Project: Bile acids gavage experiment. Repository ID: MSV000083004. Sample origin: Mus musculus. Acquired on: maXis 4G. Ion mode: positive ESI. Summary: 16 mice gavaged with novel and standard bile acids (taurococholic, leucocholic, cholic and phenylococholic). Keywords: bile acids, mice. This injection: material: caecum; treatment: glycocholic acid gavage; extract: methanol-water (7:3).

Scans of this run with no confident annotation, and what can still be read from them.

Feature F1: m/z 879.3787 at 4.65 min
major [15-100%]: 177.0551 [C10H9O3+] 323.0862 439.1858 [C24H27N2O6+] 615.2366 616.2328
minor [0-15%]: 121.0832 145.0301 157.0662 173.1248 178.0583 207.0600 [C6H11N2O6+] 248.1228 [C9H18N3O5+] 263.1298 [C16H15N4+] 324.0971 [C17H14N3O4+] 351.0856 411.1842 413.3069 [C27H41O3+] 440.1883 483.2444 587.2343 [C28H35N4O10+] 615.1752 685.3322 [C36H49N2O11+]
Result: Ion formula probably C48H55N4O12+.

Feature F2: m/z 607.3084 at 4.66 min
major [15-100%]: 180.1020 [C10H14NO2+] 301.1547 [C17H21N2O3+] 303.1679
minor [0-15%]: 86.0968 [C5H12N+] 120.0788 181.1047 182.0783 304.1683
Result: C33H43N4O7+; most likely C33H42N4O7 as [M+H]+. No structure assigned. Likely class: Tetrapyrroles and derivatives.

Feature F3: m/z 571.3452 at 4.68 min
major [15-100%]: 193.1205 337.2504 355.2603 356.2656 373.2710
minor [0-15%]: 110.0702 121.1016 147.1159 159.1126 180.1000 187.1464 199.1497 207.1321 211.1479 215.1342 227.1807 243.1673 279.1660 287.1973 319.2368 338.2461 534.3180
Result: Composition C30H51O10+; not identified further. Much of the strong signal is not assigned to this ion.

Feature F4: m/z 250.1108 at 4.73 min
major [15-100%]: 134.0461 [C5H4N5+] 150.0029 165.0237 [C6H5N4S+ (loss of C5H11N)] 182.0472
minor [0-15%]: 107.0651 108.0461 109.0561 140.0254 151.0008 152.0585 167.0020
Result: C11H16N5S+; most likely C11H15N5S as [M+H]+. No structure assigned. This scan alone may not settle the call.
Structure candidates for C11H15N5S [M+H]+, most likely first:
- N-(3-methylbut-2-enyl)-2-methylsulfanyl-7H-purin-6-amine, CSc1nc(NCC=C(C)C)c2[nH]cnc2n1, p=0.31
- other, p=0.69

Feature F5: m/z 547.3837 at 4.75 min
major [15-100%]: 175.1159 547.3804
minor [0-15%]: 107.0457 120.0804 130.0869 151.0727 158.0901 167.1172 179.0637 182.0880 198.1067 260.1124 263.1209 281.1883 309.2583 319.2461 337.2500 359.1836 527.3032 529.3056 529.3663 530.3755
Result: Small ions: 130.0869 C6H12NO2+, 120.0804 C8H10N+. Possible markers: 120.0804 (phenylalanine immonium).

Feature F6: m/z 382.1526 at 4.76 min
major [15-100%]: 182.0491 194.0493 250.1102
minor [0-15%]: 183.0477 [C9H11O2S+] 184.0429 [C8H10NO2S+]
Result: Likely CSc1nc(NCC=C(C)C)c2ncn(C3OC(CO)C(O)C3O)c2n1 (C16H23N5O4S, [M+H]+). Likely class: Purine nucleosides.
Structure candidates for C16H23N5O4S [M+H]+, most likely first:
- CSc1nc(NCC=C(C)C)c2ncn(C3OC(CO)C(O)C3O)c2n1, p=0.73
- other, p=0.27

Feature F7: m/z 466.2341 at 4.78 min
major [15-100%]: 86.0980 112.0760 [C6H10NO+] 160.0797 [C7H14NOS+] 169.1333 [C9H17N2O+] 181.1321 225.1593 [C12H21N2O2+] 273.1638
minor [0-15%]: 89.0433 120.0829 124.1120 [C8H14N+] 126.1315 142.1197 143.0842 166.0871 [C9H12NO2+] 172.1174 209.1314 226.1591 [C16H20N+] 228.0454 253.1599 [C18H21O+] 279.1673 317.1822 339.1356 [C16H23N2O4S+]
Result: C23H36N3O5S+; most likely C23H35N3O5S as [M+H]+. No structure assigned.

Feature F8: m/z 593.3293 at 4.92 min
major [15-100%]: 343.1646 [C19H23N2O4+] 344.1706 [C14H24N4O6+•] 345.1728 468.2440 [C30H32N2O3+•] 593.3317 [C33H45N4O6+ (precursor)]
minor [0-15%]: 143.1069 [C8H15O2+] 159.1195 180.1002 301.1136 [C11H17N4O6+] 303.1688 [C17H23N2O3+] 343.1010 466.2310 [C26H32N3O5+] 467.2397 469.2552 [C26H35N3O5+•] 470.2680 542.2877 591.3131
Result: C33H45N4O6+; most likely C33H44N4O6 as [M+H]+. No structure assigned. Likely class: Tetrapyrroles and derivatives.
Structure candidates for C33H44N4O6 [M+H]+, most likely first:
- CCC1=C(C)C(=O)NC1CC1=NC(=Cc2[nH]c(CC3NC(=O)C(CC)C3C)c(C)c2CCC(=O)O)C(CCC(=O)O)=C1C (in silico), p=0.12
- CCC=C(C)C(Cc1[nH]c(C=C2N=C(CC3NC(=O)C(C)=C3CC)C(C)=C2CCC(=O)O)c(CCC(=O)O)c1C)NC=O, p=0.04
- other, p=0.84
